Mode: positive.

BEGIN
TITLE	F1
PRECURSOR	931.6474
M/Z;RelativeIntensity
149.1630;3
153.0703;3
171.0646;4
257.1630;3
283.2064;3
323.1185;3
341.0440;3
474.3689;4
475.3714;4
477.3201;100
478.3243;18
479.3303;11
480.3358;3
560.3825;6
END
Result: Tentative composition C52H92NaO12+. RT 598 s.

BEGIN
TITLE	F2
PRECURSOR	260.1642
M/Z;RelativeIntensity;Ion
106.0636;16;
107.0588;9;
118.0603;9;
130.0640;14;C9H8N+
146.0579;28;
147.0666;35;C9H9NO+•
162.0552;11;C9H8NO2+ (loss of C7H14)
175.0614;100;C10H9NO2+•
176.0645;18;
178.0675;9;
188.0691;25;C11H10NO2+ (loss of C5H12)
189.0755;17;
201.1167;9;
260.1641;41;precursor
END
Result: [M+H]+ of C16H21NO2; best candidate, uncertain: 2-heptyl-3-hydroxy-4(1H)-Quinolone, CCCCCCCc1nc2ccccc2c(O)c1O. RT 511 s.
Structure candidates for C16H21NO2 [M+H]+, most likely first: 2-heptyl-3-hydroxy-4(1H)-Quinolone, CCCCCCCc1nc2ccccc2c(O)c1O 52%; not listed 48%

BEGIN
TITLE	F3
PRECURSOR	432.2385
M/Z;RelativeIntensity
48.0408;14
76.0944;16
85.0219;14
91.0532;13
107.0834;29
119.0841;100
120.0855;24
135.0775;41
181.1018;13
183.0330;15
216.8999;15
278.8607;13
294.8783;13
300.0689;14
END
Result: Tentative composition C24H34NO6+. A better scan would help confirm this. Some main peaks are unassigned, so the spectrum may be mixed. RT 372 s.

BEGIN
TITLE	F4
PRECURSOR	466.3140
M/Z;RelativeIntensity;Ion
171.1173;23;C13H15+
199.1465;51;C15H19+
209.1305;44;C16H17+
211.1541;22;
213.1635;32;C16H21+
227.1417;57;C16H19O+
229.1591;21;C16H21O+
237.1590;24;
241.1922;41;
304.1833;21;
319.2402;51;C24H31+
337.2489;86;
338.2537;31;
412.2819;100;C26H38NO3+ (loss of 3 H2O)
END
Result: Likely glycocholic acid, CC(CCC(=O)NCC(=O)O)C1CCC2C3C(O)CC4CC(O)CCC4(C)C3CC(O)C12C or a close isomer (C26H43NO6, [M+H]+). RT 302 s.

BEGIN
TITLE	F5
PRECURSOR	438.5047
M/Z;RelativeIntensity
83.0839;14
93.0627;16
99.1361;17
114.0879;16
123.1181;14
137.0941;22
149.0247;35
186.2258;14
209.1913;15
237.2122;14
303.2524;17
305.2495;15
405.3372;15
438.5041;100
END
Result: Tentative composition C30H64N+. A better scan would help confirm this. Some main peaks are unassigned, so the spectrum may be mixed. RT 599 s.

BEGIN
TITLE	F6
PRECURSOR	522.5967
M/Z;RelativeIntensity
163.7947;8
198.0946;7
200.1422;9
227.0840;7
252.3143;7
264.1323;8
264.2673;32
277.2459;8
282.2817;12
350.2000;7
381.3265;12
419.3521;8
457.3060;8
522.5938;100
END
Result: Tentative composition C36H76N+. RT 566 s.

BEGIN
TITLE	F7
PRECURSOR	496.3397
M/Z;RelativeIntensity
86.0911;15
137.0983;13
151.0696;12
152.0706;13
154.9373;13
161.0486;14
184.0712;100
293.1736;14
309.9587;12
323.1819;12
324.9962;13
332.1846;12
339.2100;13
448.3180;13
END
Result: Tentative composition C24H51NO7P+. RT 403 s.

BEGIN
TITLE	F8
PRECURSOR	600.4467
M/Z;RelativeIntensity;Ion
133.0654;17;C9H9O+
151.0752;9;C9H11O2+
179.0689;27;C10H11O3+
180.0731;8;
182.8904;8;
197.0802;9;C10H13O4+
207.0637;27;C11H11O4+
208.0656;8;
225.0743;100;C11H13O5+
226.0775;24;
281.1383;19;C15H21O5+
282.1449;7;
299.1497;13;C15H23O6+
411.2770;8;
END
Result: C33H62NO8+; most likely C33H58O8 as [M+NH4]+. No structure assigned. A better scan would help confirm this. RT 636 s.

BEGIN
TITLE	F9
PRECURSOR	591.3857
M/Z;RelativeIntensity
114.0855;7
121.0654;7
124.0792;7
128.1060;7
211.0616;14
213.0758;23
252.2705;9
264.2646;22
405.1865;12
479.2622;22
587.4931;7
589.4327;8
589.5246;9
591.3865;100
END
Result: Fragments with one fitting formula: 121.0654 C8H9O+. No formula scored well. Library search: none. RT 623 s.

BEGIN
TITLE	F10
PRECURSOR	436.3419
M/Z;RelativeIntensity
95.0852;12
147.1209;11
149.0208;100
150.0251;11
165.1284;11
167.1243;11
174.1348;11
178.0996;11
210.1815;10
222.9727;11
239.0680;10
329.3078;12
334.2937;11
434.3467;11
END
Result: Tentative composition C26H46NO4+. Some main peaks are unassigned, so the spectrum may be mixed. RT 602 s.

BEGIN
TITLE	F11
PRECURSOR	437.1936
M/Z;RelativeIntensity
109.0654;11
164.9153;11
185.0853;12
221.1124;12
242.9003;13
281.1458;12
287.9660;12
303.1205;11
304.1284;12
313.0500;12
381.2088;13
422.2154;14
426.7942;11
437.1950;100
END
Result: Tentative composition C24H30NaO6+. A better scan would help confirm this. Some main peaks are unassigned, so the spectrum may be mixed. RT 370 s.

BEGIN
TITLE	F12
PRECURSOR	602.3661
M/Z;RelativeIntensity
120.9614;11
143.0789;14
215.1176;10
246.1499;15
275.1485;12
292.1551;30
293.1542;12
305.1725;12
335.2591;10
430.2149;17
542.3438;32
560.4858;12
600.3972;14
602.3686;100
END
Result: Losses from the precursor: C2H4O2 to 542.3438. No formula scored well. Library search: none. RT 548 s.

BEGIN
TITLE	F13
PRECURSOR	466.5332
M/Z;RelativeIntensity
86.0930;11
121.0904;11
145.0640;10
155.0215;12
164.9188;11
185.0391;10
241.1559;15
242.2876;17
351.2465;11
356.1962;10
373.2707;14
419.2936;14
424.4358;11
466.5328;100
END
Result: Tentative composition C32H68N+. A better scan would help confirm this. Some main peaks are unassigned, so the spectrum may be mixed. RT 541 s.

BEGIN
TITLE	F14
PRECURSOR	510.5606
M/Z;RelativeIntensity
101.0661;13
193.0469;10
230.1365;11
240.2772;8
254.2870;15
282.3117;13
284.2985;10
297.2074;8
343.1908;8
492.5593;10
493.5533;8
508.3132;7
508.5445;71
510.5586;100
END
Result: Tentative composition C34H72NO+. RT 629 s.

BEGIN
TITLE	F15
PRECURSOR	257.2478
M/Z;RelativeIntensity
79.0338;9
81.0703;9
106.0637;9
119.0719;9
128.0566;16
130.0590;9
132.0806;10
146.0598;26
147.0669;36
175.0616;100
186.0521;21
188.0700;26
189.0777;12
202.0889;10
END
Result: No formula scored well. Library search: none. RT 581 s.

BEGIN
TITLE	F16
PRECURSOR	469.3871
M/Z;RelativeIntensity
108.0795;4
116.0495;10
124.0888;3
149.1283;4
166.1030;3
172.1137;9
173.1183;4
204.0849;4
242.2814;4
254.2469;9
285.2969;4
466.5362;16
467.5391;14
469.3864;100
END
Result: Fragments with one fitting formula: 116.0495 C8H6N+. No formula scored well. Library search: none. RT 621 s.

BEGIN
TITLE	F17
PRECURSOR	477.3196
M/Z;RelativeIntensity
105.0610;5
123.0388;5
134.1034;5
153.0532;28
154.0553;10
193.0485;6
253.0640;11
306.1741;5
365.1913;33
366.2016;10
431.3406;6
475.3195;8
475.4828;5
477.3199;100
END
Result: Tentative composition C26H46NaO6+. A better scan would help confirm this. RT 591 s.

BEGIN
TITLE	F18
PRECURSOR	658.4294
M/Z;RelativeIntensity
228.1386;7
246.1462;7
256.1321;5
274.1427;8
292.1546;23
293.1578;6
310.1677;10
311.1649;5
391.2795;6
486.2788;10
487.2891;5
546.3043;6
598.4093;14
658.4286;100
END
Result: Losses from the precursor: C2H4O2 to 598.4093. Formula candidates: C36H61NNaO8+ 0.08. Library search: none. RT 604 s.

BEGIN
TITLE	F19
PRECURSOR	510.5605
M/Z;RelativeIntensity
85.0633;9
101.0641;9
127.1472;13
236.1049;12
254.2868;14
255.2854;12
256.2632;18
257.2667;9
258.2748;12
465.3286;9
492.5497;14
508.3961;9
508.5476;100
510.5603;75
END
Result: Tentative composition C34H72NO+. RT 594 s.

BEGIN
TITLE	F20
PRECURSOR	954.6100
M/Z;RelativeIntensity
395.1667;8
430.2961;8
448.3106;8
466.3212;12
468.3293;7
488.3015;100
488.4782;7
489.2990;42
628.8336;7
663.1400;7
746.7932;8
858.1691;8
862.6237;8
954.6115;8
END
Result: Composition C52H86N2NaO12+; not identified further. The selected precursor is its M+1 isotope peak. RT 306 s.

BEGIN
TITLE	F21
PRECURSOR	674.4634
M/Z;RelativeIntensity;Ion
219.1723;10;C15H23O+ from *Cc1cc(C(C)(C)C)c(O)c(C(C)(C)C)c1
267.1234;62;C14H19O5+
268.1293;11;
323.1864;100;C18H27O5+
324.1894;24;
415.1747;42;
433.1834;38;C23H29O8+
434.1881;13;
471.2359;31;
472.2380;14;
489.2477;26;C27H37O8+
490.2507;10;
527.3013;35;
528.3064;13;
END
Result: [M+NH4]+ of C39H60O8, probably CC(C)(C)c1cc(CCC(=O)OCC(CO)(CO)COC(=O)CCc2cc(C(C)(C)C)c(O)c(C(C)(C)C)c2)cc(C(C)(C)C)c1O. RT 521 s.
Structure candidates for C39H60O8 [M+NH4]+, most likely first: CC(C)(C)c1cc(CCC(=O)OCC(CO)(CO)COC(=O)CCc2cc(C(C)(C)C)c(O)c(C(C)(C)C)c2)cc(C(C)(C)C)c1O 76%; not listed 24%

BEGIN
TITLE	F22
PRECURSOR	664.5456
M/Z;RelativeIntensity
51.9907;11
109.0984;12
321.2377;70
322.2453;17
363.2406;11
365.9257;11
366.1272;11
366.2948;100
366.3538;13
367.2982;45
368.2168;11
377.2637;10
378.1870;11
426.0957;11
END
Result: Tentative composition C40H74NO6+. A better scan would help confirm this. Some main peaks are unassigned, so the spectrum may be mixed. RT 468 s.

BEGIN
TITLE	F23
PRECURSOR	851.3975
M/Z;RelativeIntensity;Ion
283.1358;11;
324.1730;12;C21H24O3+•
345.1674;14;
404.7708;12;
437.1932;100;
437.2451;22;
438.1993;41;
439.2114;11;
441.1462;13;
555.1564;12;
648.1198;11;
715.2677;11;C38H44NaO12+
760.7689;13;
807.9838;12;
END
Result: Tentative composition C48H60NaO12+. A better scan would help confirm this. RT 372 s.

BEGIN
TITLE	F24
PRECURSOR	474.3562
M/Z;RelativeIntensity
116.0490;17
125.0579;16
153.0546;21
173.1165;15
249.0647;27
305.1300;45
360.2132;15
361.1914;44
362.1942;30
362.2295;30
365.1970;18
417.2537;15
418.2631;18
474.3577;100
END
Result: Tentative composition C29H48NO4+. A better scan would help confirm this. Some main peaks are unassigned, so the spectrum may be mixed. RT 602 s.

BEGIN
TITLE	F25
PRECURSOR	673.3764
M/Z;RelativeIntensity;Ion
147.9972;8;
184.0723;8;C9H12O4+•
211.1272;14;
307.1863;9;C16H28NaO4+
315.1050;22;
316.1094;9;
357.1883;14;
367.2427;9;
371.1638;8;
381.2604;34;
503.2421;19;C22H40NaO11+
527.3233;12;C28H47O9+
528.3253;13;
673.3759;100;precursor
END
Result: Tentative composition C32H58NaO13+. RT 418 s.
Structure candidates for C32H58O13 [M+Na]+, most likely first: Rha-Rha-C10-C10, CCCCCCCC(CC(=O)O)OC(=O)CC(CCCCCCC)OC1OC(C)C(O)C(O)C1OC1OC(C)C(O)C(O)C1O 38%; CCCCCC(C)C(CC(=O)O)OC(=O)CC(OC1OC(C)C(O)C(O)C1OC1OC(C)C(O)C(O)C1O)C(C)CCCCC 8%; CCCCCCCC(CC(=O)O)OC(=O)CC(CCCCCCC)OC1OC(C)C(O)C(OC2OC(C)C(O)C(O)C2O)C1O 8%; not listed 46%

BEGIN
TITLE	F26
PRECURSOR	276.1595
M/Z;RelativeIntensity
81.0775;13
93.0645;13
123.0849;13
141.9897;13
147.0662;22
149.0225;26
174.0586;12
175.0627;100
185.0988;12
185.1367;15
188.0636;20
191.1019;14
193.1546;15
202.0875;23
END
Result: C16H22NO3+; most likely C16H21NO3 as [M+H]+. No structure assigned. Some main peaks are unassigned, so the spectrum may be mixed. RT 608 s.

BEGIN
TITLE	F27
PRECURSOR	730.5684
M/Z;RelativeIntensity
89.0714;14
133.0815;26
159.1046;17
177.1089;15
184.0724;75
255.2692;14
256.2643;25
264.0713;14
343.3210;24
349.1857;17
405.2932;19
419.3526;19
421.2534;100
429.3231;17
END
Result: Fragments with one fitting formula: 89.0714 C3H9N2O+. No formula scored well. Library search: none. RT 531 s.

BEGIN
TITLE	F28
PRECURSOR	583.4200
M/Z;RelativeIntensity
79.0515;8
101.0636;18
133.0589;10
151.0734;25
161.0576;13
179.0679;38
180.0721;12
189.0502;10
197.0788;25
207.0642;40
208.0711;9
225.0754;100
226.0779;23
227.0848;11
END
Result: Tentative composition C33H59O8+. Another ion of the same compound would help confirm this. RT 636 s.

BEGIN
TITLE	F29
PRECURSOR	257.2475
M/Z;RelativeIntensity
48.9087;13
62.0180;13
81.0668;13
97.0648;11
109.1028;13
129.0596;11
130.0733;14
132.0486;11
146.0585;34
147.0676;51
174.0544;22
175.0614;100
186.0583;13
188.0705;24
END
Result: No formula scored well. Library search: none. RT 544 s.

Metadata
Source: Pseudomonas aeruginosa
Instrument: maXis
Treatment: no bicarbonate (control)
Strain: PA14
Title: Bicarbonate and Pseudomonas 3D
Tags: 3D Microbial culture
